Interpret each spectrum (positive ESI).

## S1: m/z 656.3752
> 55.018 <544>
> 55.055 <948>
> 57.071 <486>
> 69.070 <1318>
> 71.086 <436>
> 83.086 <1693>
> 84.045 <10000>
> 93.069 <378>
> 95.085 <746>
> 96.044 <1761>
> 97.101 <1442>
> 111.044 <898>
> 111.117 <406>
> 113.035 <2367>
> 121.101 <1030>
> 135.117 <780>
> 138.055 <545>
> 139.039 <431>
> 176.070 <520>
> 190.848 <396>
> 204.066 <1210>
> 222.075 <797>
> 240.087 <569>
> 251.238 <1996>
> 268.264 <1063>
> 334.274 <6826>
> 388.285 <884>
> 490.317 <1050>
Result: Tentative formulas, best first: C32H54N3O11+ (score 0.62, explains 92%). Under C32H54N3O11+: assigned ions: 490.317 C28H44NO6+, 388.285 C24H38NO3+, 334.274 C21H36NO2+, 268.264 C17H34NO+, 251.238 C17H31O+, 240.087 C11H14NO5+, 222.075 C11H12NO4+, 204.066 C11H10NO3+, 176.070 C10H10NO2+, 139.039 C7H7O3+, 138.055 C7H8NO2+, 135.117 C10H15+, 121.101 C9H13+, 113.035 C4H5N2O2+, 111.117 C8H15+, 111.044 C6H7O2+, 97.101 C7H13+, 96.044 C5H6NO+, 95.085 C7H11+, 84.045 C4H6NO+, 83.086 C6H11+, 71.086 C5H11+, 69.070 C5H9+, 57.071 C4H9+, 55.055 C4H7+, 55.018 C3H3O+. tR 625 s.

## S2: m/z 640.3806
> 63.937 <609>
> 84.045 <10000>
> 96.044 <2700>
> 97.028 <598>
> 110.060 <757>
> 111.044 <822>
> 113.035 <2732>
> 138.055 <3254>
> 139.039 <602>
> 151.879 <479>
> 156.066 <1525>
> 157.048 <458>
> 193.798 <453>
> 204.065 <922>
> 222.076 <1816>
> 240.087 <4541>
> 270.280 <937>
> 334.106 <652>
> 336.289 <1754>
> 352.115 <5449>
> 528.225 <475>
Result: Low-mass fragments fit 156.066 C7H10NO3+, 139.039 C7H7O3+, 138.055 C7H8NO2+, 113.035 C4H5N2O2+, 111.044 C6H7O2+, 110.060 C6H8NO+, 97.028 C5H5O2+, 96.044 C5H6NO+, 84.045 C4H6NO+. Commonly read as 84.045 (glutamate or glutamine fragment), though other structures fit. Tentative formulas, best first: C32H54N3O10+ (score 0.33, explains 88%). tR 621 s.

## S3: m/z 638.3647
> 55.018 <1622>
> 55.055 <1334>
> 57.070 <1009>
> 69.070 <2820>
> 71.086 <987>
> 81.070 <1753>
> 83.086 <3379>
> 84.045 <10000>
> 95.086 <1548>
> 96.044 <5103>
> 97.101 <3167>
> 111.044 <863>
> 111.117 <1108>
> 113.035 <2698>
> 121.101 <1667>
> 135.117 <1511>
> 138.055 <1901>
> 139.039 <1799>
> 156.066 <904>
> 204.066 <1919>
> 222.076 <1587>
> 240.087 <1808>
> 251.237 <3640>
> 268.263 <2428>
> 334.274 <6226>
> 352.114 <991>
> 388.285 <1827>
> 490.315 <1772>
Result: Low-mass fragments fit 156.066 C7H10NO3+, 139.039 C7H7O3+, 138.055 C7H8NO2+, 135.117 C10H15+, 121.101 C9H13+, 113.035 C4H5N2O2+, 111.117 C8H15+, 111.044 C6H7O2+, 97.101 C7H13+, 96.044 C5H6NO+, 95.086 C7H11+, 84.045 C4H6NO+, 83.086 C6H11+, 81.070 C6H9+, 71.086 C5H11+, 69.070 C5H9+, 57.070 C4H9+, 55.055 C4H7+. Commonly read as 84.045 (glutamate or glutamine fragment), though other structures fit. tR 626 s.

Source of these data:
Mass spectrometer: Q Exactive
Preparation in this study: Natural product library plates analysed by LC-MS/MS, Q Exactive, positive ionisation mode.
Sample metadata: method: Q Exactive, positive mode; material: natural product library plate
Data set: NIH NPAC ACONN Natural Products - Q-Exactive - Positive
